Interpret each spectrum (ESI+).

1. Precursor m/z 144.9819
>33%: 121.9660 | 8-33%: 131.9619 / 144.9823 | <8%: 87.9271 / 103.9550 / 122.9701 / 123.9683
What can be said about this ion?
Likely inorganic or metal-containing ion. (p = 0.80). RT 11.0 min.

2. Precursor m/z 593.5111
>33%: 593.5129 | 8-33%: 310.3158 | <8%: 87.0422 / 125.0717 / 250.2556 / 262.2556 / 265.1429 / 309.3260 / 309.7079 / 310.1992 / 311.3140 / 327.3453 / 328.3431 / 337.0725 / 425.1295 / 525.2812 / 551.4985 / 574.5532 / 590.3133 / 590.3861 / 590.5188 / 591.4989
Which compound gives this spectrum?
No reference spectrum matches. No formula scored well. Small ions: 125.0717 C6H9N2O+. RT 11.0 min.

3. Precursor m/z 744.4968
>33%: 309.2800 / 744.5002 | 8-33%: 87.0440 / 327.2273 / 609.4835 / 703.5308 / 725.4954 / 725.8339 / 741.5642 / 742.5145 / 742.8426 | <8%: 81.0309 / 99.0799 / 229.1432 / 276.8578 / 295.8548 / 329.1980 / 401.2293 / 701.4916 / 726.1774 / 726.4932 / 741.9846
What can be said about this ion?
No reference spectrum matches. No formula scored well. Mass differences fit HNCO to 701.4916. Small ions: 87.0440 C4H7O2+. RT 10.9 min.

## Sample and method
Organism or sample type: Homo sapiens
Mass spectrometer: maXis
Study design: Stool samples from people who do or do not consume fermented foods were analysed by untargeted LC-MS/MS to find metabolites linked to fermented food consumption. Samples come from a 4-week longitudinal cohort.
Material: feces
Title: Danone fermentation study
Tags: fecal, fermentation, fermented foods
